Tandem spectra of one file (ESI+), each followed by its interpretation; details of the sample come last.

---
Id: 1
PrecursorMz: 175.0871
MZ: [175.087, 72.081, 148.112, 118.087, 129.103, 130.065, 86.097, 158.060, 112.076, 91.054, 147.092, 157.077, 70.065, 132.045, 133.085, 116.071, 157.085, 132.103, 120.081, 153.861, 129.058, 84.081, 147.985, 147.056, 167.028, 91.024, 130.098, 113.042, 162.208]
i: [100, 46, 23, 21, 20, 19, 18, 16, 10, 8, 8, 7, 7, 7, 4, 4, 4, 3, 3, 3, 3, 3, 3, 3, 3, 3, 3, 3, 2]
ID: Ion formula probably C10H11N2O+. Collision energy 30.

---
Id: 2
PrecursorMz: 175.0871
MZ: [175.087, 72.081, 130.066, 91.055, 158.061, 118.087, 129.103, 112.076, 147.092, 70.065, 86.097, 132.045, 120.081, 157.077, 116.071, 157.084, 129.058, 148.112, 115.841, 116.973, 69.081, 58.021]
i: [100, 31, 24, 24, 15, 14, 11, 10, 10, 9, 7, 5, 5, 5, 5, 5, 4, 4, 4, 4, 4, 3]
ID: Ion formula probably C10H11N2O+. Collision energy 30.
Assigned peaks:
70.065: C4H8N+
91.055: C7H7+
120.081: C8H10N+
129.058: C9H7N+•
130.066: C9H8N+
132.045: C8H6NO+
147.092: C9H11N2+
157.077: C10H9N2+
158.061: C10H8NO+
175.087: precursor

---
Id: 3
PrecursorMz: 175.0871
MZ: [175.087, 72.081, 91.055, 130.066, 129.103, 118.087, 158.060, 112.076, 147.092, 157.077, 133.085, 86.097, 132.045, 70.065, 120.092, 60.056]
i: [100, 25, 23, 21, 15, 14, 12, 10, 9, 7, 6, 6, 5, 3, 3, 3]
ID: Ion formula probably C10H11N2O+. Collision energy 30.
Assigned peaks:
70.065: C4H8N+
91.055: C7H7+
130.066: C9H8N+
132.045: C8H6NO+
147.092: C9H11N2+
157.077: C10H9N2+
158.060: C10H8NO+
175.087: precursor

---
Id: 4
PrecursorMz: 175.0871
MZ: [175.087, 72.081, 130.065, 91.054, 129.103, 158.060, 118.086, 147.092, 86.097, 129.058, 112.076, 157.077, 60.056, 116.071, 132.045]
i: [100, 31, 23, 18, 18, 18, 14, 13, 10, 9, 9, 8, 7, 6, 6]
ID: Ion formula probably C10H11N2O+. Collision energy 30.
Assigned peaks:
91.054: C7H7+
129.058: C9H7N+•
130.065: C9H8N+
132.045: C8H6NO+
147.092: C9H11N2+
157.077: C10H9N2+
158.060: C10H8NO+
175.087: precursor

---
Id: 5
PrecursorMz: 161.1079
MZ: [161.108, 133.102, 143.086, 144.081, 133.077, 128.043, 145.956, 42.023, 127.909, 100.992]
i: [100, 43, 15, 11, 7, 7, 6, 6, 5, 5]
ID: Mass differences fit NH3 to 144.081, C2H4 to 133.077. By mass alone: 144.081 C10H10N+, 133.102 C10H13+, 133.077 C8H9N2+. Collision energy 20.

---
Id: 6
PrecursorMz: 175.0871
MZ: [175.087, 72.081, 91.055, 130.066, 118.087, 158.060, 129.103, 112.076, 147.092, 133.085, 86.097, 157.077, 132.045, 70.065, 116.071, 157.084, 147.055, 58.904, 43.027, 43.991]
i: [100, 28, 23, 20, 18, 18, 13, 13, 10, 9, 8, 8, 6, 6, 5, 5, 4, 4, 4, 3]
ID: Ion formula probably C10H11N2O+. Collision energy 30.

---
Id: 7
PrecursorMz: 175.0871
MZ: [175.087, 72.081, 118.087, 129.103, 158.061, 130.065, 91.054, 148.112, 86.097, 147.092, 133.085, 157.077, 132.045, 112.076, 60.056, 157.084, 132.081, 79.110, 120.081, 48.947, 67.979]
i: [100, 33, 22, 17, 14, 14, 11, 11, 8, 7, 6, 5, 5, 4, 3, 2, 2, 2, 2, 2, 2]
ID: Ion formula probably C10H11N2O+. Collision energy 30.

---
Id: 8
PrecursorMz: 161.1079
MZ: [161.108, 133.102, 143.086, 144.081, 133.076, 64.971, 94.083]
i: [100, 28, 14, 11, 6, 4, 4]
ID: Mass differences fit NH3 to 144.081, C2H4 to 133.076. By mass alone: 144.081 C10H10N+, 133.102 C10H13+, 133.076 C8H9N2+. Collision energy 20.

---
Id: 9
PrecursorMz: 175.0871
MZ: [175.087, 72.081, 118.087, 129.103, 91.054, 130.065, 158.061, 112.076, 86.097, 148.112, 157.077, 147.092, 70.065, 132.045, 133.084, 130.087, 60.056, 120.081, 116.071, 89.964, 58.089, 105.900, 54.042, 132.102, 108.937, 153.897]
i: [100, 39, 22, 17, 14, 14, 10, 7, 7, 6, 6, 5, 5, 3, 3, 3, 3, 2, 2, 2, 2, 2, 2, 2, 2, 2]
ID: Ion formula probably C10H11N2O+. Collision energy 30.

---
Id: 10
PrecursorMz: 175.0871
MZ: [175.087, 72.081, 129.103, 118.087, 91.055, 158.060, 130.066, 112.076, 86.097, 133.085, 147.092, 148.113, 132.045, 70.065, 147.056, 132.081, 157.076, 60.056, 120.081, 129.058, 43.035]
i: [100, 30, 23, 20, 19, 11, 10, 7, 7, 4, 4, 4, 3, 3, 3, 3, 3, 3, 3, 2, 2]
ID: Ion formula probably C10H11N2O+. Collision energy 30.

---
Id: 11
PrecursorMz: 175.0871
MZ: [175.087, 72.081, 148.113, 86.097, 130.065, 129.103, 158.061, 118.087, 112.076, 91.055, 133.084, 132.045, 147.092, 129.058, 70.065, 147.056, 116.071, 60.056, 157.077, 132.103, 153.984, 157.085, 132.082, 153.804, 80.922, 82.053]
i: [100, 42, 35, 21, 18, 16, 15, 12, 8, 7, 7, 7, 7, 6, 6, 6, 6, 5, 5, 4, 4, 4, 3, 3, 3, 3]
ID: The ion is C10H11N2O+. This scan alone may not settle the call. Collision energy 30.

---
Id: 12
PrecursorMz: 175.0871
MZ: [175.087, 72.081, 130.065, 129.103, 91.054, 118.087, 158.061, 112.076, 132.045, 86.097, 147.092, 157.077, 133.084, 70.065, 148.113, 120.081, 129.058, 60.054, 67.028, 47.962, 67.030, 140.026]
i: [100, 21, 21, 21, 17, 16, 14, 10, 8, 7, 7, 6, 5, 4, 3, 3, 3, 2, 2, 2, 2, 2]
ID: Ion formula probably C10H11N2O+. Collision energy 30.

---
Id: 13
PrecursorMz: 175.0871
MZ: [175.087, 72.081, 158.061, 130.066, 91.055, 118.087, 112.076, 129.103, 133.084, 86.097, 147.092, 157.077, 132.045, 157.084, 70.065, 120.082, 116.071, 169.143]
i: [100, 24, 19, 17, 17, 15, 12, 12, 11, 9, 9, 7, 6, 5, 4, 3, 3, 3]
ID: Ion formula probably C10H11N2O+. Collision energy 30.

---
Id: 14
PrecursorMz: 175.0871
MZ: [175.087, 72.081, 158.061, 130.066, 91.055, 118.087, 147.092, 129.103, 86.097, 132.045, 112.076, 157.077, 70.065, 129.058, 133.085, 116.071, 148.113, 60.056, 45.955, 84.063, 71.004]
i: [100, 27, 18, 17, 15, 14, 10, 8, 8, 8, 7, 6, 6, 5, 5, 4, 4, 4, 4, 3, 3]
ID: Ion formula probably C10H11N2O+. Collision energy 30.

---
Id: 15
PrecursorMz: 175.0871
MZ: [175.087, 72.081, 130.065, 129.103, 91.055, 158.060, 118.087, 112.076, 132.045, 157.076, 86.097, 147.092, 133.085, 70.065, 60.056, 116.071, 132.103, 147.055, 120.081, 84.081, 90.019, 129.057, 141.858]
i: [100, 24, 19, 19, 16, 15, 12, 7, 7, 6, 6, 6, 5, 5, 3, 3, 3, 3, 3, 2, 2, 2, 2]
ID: Ion formula probably C10H11N2O+. Collision energy 30.

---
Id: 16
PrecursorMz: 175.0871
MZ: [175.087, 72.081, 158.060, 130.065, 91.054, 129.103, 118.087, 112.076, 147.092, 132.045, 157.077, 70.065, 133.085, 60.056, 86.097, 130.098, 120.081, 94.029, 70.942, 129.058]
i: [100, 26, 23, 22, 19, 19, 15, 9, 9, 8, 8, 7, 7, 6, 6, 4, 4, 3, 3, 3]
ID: Ion formula probably C10H11N2O+. Collision energy 30.
Assigned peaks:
70.065: C4H8N+
91.054: C7H7+
94.029: C5H4NO+
120.081: C8H10N+
129.058: C9H7N+•
130.065: C9H8N+
132.045: C8H6NO+
147.092: C9H11N2+
157.077: C10H9N2+
158.060: C10H8NO+
175.087: precursor

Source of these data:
Sample origin: Bacteroides uniformis
Instrument: Thermo Orbitrap Exploris 480
Medium: tryptic soy broth
Material: culture supernatant
Strain: strain F7
Sample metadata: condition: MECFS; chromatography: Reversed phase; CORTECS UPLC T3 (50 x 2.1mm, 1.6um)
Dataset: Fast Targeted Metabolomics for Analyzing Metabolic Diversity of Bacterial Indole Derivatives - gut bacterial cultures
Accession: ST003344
